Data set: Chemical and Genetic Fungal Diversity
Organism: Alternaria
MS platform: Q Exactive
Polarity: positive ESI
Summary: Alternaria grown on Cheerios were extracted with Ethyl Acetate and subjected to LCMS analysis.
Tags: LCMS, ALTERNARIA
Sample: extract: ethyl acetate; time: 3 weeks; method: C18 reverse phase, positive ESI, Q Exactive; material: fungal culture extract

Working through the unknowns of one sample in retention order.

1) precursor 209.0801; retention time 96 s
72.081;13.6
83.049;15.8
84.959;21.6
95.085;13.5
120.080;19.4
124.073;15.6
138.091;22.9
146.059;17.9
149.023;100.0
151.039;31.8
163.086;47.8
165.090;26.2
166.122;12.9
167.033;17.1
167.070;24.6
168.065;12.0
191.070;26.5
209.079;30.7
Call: Precursor loses H2O to 191.070, C2H2O to 167.070, C3H6 to 167.033, CO2 to 165.090. By mass alone: 95.085 C7H11+, 83.049 C5H7O+, 72.081 C4H10N+.

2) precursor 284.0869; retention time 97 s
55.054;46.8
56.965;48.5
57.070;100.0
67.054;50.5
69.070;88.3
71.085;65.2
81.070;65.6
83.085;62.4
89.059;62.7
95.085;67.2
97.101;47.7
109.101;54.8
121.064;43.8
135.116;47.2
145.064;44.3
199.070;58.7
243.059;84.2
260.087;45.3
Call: By mass alone: 89.059 C4H9O2+, 83.085 C6H11+, 81.070 C6H9+, 71.085 C5H11+, 69.070 C5H9+, 67.054 C5H7+, 57.070 C4H9+, 55.054 C4H7+.

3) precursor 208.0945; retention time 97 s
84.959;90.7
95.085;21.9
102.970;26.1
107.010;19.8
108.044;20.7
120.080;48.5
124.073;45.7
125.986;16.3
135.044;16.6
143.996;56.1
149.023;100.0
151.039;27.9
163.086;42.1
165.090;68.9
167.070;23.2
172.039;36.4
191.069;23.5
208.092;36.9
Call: Tentative composition C9H15NNaO3+. This ion alone may not settle the call.

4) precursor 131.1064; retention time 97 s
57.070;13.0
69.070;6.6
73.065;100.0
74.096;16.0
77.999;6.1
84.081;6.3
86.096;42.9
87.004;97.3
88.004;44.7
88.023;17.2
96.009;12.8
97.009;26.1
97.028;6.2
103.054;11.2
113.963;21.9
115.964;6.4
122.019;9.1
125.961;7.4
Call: By mass alone: 86.096 C5H12N+, 84.081 C5H10N+, 74.096 C4H12N+, 73.065 C4H9O+, 69.070 C5H9+, 57.070 C4H9+.

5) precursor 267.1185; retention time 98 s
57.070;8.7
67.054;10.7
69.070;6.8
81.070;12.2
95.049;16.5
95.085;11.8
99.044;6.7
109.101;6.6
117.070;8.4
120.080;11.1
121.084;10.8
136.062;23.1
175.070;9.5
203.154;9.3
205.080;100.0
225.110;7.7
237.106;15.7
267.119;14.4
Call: By mass alone: 136.062 C5H6N5+, 117.070 C9H9+, 109.101 C8H13+, 99.044 C5H7O2+, 95.085 C7H11+, 95.049 C6H7O+, 81.070 C6H9+, 69.070 C5H9+, 67.054 C5H7+, 57.070 C4H9+.

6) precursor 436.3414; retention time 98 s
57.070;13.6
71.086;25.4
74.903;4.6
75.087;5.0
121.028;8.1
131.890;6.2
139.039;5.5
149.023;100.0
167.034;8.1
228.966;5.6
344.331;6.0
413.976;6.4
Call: [M+NH4]+ of C26H42O4; probably Diisononyl phthalate, CC(C)CCCCCCOC(=O)c1ccccc1C(=O)OCCCCCCC(C)C or a near isomer. Likely class: Benzene and substituted derivatives. Estimated probability 0.78.
Candidates for C26H42O4 [M+NH4]+, with the chance of each: Diisononyl phthalate, CC(C)CCCCCCOC(=O)c1ccccc1C(=O)OCCCCCCC(C)C: 0.78; Bis(3,5,5-trimethylhexyl) phthalate, CC(CCOC(=O)c1ccccc1C(=O)OCCC(C)CC(C)(C)C)CC(C)(C)C: 0.06; Dinonyl phthalate, CCCCCCCCCOC(=O)c1ccccc1C(=O)OCCCCCCCCC: 0.04; something else: 0.12
Peak assignments: 344.331 C24H42N+ (loss of C2H4O4); 167.034 C8H7O4+; 149.023 C8H5O3+; 139.039 C7H7O3+; 121.028 C7H5O2+; 71.086 C5H11+; 57.070 C4H9+

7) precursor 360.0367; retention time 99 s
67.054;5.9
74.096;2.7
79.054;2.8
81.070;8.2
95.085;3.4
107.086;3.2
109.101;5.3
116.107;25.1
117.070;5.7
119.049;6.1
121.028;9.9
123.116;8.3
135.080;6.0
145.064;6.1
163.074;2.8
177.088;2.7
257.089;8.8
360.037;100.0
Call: By mass alone: 135.080 C9H11O+, 123.116 C9H15+, 117.070 C9H9+, 116.107 C6H14NO+, 109.101 C8H13+, 107.086 C8H11+, 95.085 C7H11+, 81.070 C6H9+, 79.054 C6H7+, 74.096 C4H12N+, 67.054 C5H7+. Candidate ion formulas, none certain: C12H17ClNNaO6P+, score 0.19.

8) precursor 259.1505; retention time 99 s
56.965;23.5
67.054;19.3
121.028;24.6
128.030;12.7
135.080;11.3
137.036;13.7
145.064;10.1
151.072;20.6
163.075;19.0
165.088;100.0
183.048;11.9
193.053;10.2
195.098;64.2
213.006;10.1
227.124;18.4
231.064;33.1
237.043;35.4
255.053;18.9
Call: C9H19N6O3+; most likely C9H18N6O3 as [M+H]+. No structure assigned.

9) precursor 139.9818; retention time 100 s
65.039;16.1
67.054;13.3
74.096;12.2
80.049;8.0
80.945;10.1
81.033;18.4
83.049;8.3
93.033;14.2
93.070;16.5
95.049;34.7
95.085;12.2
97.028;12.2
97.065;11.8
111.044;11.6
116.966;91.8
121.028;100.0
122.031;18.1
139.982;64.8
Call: No annotation.

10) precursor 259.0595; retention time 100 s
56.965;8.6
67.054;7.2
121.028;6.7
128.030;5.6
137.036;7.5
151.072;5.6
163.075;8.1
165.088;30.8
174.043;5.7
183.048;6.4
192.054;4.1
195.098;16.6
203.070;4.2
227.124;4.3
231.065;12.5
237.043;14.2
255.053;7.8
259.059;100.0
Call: Ion formula C14H11O5+; adduct and structure open. A better scan would help confirm this.

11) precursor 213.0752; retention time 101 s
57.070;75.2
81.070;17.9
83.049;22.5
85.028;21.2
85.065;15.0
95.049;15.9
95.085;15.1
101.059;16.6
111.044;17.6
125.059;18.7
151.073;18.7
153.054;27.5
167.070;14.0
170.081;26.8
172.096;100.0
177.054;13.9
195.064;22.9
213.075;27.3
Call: Ion formula C10H13O5+; adduct and structure open. Estimated probability 0.93.
Peak assignments: 213.075 C10H13O5+ (precursor); 195.064 C10H11O4+ (loss of H2O); 177.054 C10H9O3+ (loss of 2 H2O); 167.070 C9H11O3+ (loss of CH2O2); 153.054 C8H9O3+ (loss of C2H4O2); 125.059 C7H9O2+ (loss of C3H4O3); 111.044 C6H7O2+; 101.059 C5H9O2+; 95.085 C7H11+; 95.049 C6H7O+; 85.065 C5H9O+; 85.028 C4H5O2+; 83.049 C5H7O+; 81.070 C6H9+; 57.070 C4H9+

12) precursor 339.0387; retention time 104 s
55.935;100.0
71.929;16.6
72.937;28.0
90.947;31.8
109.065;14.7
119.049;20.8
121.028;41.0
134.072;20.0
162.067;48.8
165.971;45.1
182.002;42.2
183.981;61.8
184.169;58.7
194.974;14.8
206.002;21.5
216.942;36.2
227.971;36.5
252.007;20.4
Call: Likely iron adduct ion: FeC13H17NO6+. Estimated probability 0.80.

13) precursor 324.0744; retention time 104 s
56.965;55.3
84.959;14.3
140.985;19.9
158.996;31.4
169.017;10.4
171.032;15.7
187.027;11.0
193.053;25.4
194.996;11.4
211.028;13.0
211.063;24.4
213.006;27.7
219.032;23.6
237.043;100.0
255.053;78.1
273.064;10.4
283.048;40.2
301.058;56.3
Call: Likely metal adduct ion. Estimated probability 0.71.

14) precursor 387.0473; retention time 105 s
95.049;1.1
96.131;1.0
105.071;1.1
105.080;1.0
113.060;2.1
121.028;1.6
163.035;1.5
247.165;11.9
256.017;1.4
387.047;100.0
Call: By mass alone: 113.060 C6H9O2+, 95.049 C6H7O+.

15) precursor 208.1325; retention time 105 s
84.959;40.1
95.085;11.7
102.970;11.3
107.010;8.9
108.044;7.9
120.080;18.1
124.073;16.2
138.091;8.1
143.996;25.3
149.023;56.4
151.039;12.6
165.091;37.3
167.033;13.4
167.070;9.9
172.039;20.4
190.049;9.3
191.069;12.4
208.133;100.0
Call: Ion formula C12H18NO2+; adduct and structure open. A better scan would help confirm this. Much of the strong signal is not assigned to this ion.

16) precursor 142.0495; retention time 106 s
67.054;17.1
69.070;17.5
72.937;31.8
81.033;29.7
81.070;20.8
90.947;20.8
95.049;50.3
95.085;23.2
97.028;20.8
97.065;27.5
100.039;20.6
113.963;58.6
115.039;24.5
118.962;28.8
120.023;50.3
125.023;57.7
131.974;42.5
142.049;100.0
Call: Ion formula C6H8NO3+; adduct and structure open. A better scan would help confirm this.

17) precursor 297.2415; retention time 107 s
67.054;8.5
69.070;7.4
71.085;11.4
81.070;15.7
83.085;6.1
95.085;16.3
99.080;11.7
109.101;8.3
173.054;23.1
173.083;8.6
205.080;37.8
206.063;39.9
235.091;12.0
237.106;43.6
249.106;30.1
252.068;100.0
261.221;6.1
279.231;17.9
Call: Ion formula C18H33O3+; adduct and structure open. Much of the strong signal is not assigned to this ion.

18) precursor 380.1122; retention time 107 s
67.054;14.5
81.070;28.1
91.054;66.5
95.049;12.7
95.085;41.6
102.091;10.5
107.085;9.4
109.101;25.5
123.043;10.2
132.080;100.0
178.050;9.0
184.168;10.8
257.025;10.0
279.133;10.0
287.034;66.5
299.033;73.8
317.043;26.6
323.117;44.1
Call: Candidate ion formulas, none certain: C21H18NO6+, score 0.70; C19H20ClN3NaO2+, score 0.14. Under C21H18NO6+: fragment formulas: 178.050 C9H8NO3+, 132.080 C9H10N+, 123.043 C7H7O2+, 107.085 C8H11+, 95.085 C7H11+, 95.049 C6H7O+, 91.054 C7H7+, 81.070 C6H9+, 67.054 C5H7+.

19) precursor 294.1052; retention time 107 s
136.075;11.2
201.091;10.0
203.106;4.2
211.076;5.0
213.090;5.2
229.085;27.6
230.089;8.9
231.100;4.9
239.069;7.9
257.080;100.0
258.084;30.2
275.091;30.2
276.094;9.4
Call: Tentatively Altenuene, COc1cc(O)c2c(c1)C1=CC(O)C(O)CC1(C)OC2=O or a related isomer (C15H16O6, [M+H]+). What was isolated is the M+1 isotope of that ion. Estimated probability 0.52.

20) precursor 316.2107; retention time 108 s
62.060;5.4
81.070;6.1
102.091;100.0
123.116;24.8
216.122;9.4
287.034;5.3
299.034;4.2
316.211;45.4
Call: Tentatively COC(=O)CCC(=O)OCCN1C(C)(C)CC(O)CC1(C)C or a related isomer (C16H29NO5, [M+H]+). Estimated probability 0.52.
Candidates for C16H29NO5 [M+H]+, with the chance of each: COC(=O)CCC(=O)OCCN1C(C)(C)CC(O)CC1(C)C: 0.17; C=C(CC(=O)OC)OOCCN1C(C)(C)CC(O)CC1(C)C: 0.06; COC(=O)CCC(=O)OCCN1C(C)(C)CCC(O)C1(C)C: 0.05; COC(=O)CCC(=O)OC1CC(C)(C)N(CCO)C(C)(C)C1 (in silico): 0.03; something else: 0.69
Peak assignments: 316.211 C16H30NO5+ (precursor); 216.122 C10H18NO4+; 123.116 C9H15+; 102.091 C5H12NO+; 81.070 C6H9+; 62.060 C2H8NO+

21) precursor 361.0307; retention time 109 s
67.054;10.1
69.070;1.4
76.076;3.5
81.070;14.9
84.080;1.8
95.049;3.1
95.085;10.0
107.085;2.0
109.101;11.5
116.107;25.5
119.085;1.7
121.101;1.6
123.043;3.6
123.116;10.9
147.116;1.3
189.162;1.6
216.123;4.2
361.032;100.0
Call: By mass alone: 147.116 C11H15+, 123.116 C9H15+, 123.043 C7H7O2+, 121.101 C9H13+, 119.085 C9H11+, 116.107 C6H14NO+, 109.101 C8H13+, 107.085 C8H11+, 95.085 C7H11+, 95.049 C6H7O+, 84.080 C5H10N+, 81.070 C6H9+, 76.076 C3H10NO+, 69.070 C5H9+, 67.054 C5H7+.

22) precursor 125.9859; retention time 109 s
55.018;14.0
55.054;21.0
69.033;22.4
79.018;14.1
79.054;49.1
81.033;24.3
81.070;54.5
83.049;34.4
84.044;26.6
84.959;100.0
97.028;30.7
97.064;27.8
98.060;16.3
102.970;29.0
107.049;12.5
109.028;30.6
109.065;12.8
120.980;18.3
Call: By mass alone: 79.018 C5H3O+.

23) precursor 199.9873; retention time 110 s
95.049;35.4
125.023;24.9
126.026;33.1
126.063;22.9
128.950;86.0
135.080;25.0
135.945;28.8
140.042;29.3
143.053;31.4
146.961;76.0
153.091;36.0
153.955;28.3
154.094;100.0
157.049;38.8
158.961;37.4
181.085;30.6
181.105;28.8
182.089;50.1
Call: Likely iron adduct ion: FeC5H8N2O3+. A better scan would help confirm this. Estimated probability 0.92.

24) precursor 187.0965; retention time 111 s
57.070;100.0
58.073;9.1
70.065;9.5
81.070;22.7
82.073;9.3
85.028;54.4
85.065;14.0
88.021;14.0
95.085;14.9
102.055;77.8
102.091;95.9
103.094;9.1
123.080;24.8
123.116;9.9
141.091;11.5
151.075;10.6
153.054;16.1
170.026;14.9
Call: Tentative composition C9H15O4+. Estimated probability 0.61.
Peak assignments: 153.054 C8H9O3+ (loss of CH6O); 151.075 C9H11O2+ (loss of 2 H2O); 141.091 C8H13O2+ (loss of CH2O2); 123.080 C8H11O+ (loss of CH2O2 + H2O); 95.085 C7H11+ (loss of C2H4O4); 85.065 C5H9O+; 85.028 C4H5O2+; 81.070 C6H9+; 57.070 C4H9+

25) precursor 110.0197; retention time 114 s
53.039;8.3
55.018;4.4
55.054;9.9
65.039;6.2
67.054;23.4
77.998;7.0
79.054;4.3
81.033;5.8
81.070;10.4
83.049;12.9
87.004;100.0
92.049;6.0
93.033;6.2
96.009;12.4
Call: By mass alone: 65.039 C5H5+.
